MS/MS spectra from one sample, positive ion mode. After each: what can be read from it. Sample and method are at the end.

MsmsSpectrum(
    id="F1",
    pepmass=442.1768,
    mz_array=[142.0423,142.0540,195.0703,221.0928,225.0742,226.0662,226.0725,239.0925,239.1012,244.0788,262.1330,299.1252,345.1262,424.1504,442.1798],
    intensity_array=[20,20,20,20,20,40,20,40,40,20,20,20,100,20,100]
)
Ion formula probably C17H29N3NaO9+. Another ion of the same compound would help confirm this. It comes off at 6.6 min.

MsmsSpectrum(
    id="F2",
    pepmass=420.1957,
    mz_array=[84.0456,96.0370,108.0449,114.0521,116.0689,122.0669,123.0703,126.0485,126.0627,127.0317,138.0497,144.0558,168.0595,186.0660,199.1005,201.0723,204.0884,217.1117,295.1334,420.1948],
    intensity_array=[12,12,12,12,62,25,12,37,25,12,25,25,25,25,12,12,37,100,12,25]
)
Ion formula C17H30N3O9+; adduct and structure open. A better scan would help confirm this. It comes off at 6.6 min.

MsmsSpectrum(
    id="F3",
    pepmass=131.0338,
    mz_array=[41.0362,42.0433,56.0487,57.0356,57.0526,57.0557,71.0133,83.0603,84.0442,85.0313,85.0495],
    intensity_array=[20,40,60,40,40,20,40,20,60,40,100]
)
Losses from the precursor: C2H4O2 to 71.0133. Ion formula C5H7O4+; adduct and structure open. Another ion of the same compound would help confirm this. Some main peaks are unassigned, so the spectrum may be mixed. It comes off at 6.7 min.

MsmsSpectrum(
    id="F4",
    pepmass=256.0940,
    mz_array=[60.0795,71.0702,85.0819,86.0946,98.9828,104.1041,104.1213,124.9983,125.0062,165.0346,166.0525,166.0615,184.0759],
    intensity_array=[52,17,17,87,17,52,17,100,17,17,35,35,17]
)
Ion formula C8H19NO6P+; adduct and structure open. A better scan would help confirm this. Some main peaks are unassigned, so the spectrum may be mixed. It comes off at 6.7 min.

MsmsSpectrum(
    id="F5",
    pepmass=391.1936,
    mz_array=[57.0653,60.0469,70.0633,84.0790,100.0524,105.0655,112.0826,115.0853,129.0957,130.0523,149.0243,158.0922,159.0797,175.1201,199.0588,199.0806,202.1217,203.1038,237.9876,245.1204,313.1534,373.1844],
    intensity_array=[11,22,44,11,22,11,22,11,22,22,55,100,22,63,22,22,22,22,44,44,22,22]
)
Losses from the precursor: H2O to 373.1844. Small ions: 115.0853 C5H11N2O+. It comes off at 6.7 min.

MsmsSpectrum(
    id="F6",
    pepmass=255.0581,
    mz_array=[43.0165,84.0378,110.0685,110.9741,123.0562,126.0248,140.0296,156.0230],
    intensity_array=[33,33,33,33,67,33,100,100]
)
Ion formula probably C8H12N2NaO6+. Another ion of the same compound would help confirm this. It comes off at 6.7 min.

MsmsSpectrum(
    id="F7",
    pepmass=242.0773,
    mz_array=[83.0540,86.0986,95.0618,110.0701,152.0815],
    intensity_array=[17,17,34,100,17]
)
Ion C9H12N3O5+, likely [M+H]+ of C9H11N3O5; structure open. Class: Carboxylic acids and derivatives. A better scan would help confirm this. It comes off at 6.7 min.
Chance of each structure for C9H11N3O5 [M+H]+: O=C(O)CC(=O)NC(Cc1cnc[nH]1)C(=O)O (in silico): 20%; not listed: 80%

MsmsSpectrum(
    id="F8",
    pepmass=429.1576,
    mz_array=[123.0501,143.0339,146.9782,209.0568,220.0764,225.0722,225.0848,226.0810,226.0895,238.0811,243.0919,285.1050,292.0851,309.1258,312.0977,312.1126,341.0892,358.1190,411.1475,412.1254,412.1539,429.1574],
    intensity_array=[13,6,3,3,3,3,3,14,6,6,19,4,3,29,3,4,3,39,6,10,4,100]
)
Losses from the precursor: H2O to 411.1475, C8H13NO5 to 226.0810. Ion formula probably C15H26N4NaO9+. Another ion of the same compound would help confirm this. It comes off at 6.7 min.

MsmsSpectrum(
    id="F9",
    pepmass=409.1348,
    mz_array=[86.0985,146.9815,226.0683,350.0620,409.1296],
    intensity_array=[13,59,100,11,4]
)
Losses from the precursor: C3H9N to 350.0620. Main product ions: 350.0620 C10H18NNaO9P+, 226.0683 C8H13NNaO5+, 146.9815 C2H5NaO4P+. Ion C13H27N2NaO9P+, likely [M+Na]+ of C13H27N2O9P; structure open. It comes off at 6.7 min.
Chance of each structure for C13H27N2O9P [M+Na]+: CC(=O)NC1C(OP(=O)([O-])OCC[N+](C)(C)C)OC(CO)C(O)C1O (in silico): 15%; not listed: 85%

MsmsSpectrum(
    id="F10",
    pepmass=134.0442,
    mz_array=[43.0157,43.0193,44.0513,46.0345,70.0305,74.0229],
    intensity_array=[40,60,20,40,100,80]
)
Losses from the precursor: C2H4O2 to 74.0229. Ion formula C4H8NO4+; adduct and structure open. Some main peaks are unassigned, so the spectrum may be mixed. It comes off at 6.8 min.

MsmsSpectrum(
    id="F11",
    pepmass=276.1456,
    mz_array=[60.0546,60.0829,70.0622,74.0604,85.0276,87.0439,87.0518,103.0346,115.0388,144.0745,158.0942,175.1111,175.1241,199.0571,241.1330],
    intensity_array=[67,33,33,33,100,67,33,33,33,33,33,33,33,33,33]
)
Ion formula probably C12H22NO6+. A better scan would help confirm this. The spectrum may be mixed. It comes off at 6.8 min.

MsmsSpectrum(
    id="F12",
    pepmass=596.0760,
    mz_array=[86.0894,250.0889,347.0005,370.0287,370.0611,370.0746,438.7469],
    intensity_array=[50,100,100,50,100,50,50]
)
[M+Na]+ of C16H25N5O14P2; a weak lead is COC1OC(COP(=O)(O)OP(=O)(O)OCC2OC(n3cnc4c(N)ncnc43)C(O)C2O)C(O)C1O or something close to it. Class: Purine nucleotides. Another ion of the same compound would help confirm this. The spectrum may be mixed. It comes off at 6.8 min.

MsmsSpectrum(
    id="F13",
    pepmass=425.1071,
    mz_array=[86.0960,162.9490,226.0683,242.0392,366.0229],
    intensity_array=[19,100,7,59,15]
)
Ion formula C13H27KN2O9P+; adduct and structure open. Another ion of the same compound would help confirm this. It comes off at 6.8 min.

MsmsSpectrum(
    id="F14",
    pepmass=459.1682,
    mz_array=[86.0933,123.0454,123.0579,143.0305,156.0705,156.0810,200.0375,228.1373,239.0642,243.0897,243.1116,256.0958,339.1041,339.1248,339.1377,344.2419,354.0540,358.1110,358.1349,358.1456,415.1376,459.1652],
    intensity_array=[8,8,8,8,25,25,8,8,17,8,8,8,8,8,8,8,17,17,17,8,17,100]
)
Likely CC(NC(=O)CCC(N)C(=O)O)C(=O)O (C8H14N2O5, [2M+Na]+). Class: Carboxylic acids and derivatives. Another ion of the same compound would help confirm this. It comes off at 6.9 min.

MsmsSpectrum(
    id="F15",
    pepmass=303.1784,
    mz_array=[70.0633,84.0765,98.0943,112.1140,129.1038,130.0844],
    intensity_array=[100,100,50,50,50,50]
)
Ion formula probably C11H23N6O4+. The call may need more than this one scan. It comes off at 6.9 min.

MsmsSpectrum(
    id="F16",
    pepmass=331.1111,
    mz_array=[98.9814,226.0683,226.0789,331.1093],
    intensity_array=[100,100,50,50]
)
Ion formula probably C11H20N2NaO8+. Another ion of the same compound would help confirm this. It comes off at 6.9 min.

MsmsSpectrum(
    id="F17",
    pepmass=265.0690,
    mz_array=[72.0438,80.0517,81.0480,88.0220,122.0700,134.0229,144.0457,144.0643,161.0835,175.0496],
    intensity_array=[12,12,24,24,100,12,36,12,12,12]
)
Likely Carnosine, NCCC(=O)NC(Cc1cnc[nH]1)C(=O)O (C9H14N4O3, [M+K]+). Another ion of the same compound would help confirm this. It comes off at 6.9 min.

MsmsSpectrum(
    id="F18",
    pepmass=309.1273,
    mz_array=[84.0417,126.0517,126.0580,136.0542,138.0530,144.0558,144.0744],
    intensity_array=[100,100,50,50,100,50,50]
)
Ion formula probably C11H21N2O8+. A better scan would help confirm this. It comes off at 6.9 min.

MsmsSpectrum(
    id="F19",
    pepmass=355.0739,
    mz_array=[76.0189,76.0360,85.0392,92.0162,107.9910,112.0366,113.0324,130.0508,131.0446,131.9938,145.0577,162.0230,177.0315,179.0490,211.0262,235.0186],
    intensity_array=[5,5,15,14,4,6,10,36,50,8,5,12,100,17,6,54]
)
Likely Cys-Gly disulfide, NC(CSSCC(N)C(=O)NCC(=O)O)C(=O)NCC(=O)O or a close isomer (C10H18N4O6S2, [M+H]+). Class: Carboxylic acids and derivatives. It comes off at 6.9 min.
Chance of each structure for C10H18N4O6S2 [M+H]+: Cys-Gly disulfide, NC(CSSCC(N)C(=O)NCC(=O)O)C(=O)NCC(=O)O: 74%; not listed: 26%

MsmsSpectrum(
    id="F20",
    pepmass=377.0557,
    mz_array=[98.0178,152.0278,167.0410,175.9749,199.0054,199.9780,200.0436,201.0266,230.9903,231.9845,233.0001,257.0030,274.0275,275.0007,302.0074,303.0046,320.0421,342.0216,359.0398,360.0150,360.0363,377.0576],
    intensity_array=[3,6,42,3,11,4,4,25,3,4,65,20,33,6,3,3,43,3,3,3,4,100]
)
Likely Cys-Gly disulfide, NC(CSSCC(N)C(=O)NCC(=O)O)C(=O)NCC(=O)O or a close isomer (C10H18N4O6S2, [M+Na]+). It comes off at 6.9 min.
Chance of each structure for C10H18N4O6S2 [M+Na]+: Cys-Gly disulfide, NC(CSSCC(N)C(=O)NCC(=O)O)C(=O)NCC(=O)O: 70%; not listed: 30%

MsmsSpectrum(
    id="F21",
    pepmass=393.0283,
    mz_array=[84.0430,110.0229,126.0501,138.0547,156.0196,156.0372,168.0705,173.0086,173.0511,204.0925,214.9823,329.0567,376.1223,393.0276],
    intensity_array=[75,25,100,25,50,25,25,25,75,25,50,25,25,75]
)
[M+K]+ of C10H18N4O6S2; a weak lead is Cys-Gly disulfide, NC(CSSCC(N)C(=O)NCC(=O)O)C(=O)NCC(=O)O or something close to it. Class: Carboxylic acids and derivatives. Another ion of the same compound would help confirm this. It comes off at 6.9 min.

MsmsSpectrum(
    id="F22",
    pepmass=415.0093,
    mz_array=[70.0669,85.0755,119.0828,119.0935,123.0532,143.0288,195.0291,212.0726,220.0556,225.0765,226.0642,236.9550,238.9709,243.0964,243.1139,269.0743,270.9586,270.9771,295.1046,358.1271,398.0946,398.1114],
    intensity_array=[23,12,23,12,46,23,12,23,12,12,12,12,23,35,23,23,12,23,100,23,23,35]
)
Ion formula probably C10H17KN4NaO6S2+. Another ion of the same compound would help confirm this. The spectrum may be mixed. It comes off at 6.9 min.

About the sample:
Source: Homo sapiens
Mass spectrometer: ABI Sciex 6600 TripleTOF
Genotype: wild type
Material: Cultured cells
Strain: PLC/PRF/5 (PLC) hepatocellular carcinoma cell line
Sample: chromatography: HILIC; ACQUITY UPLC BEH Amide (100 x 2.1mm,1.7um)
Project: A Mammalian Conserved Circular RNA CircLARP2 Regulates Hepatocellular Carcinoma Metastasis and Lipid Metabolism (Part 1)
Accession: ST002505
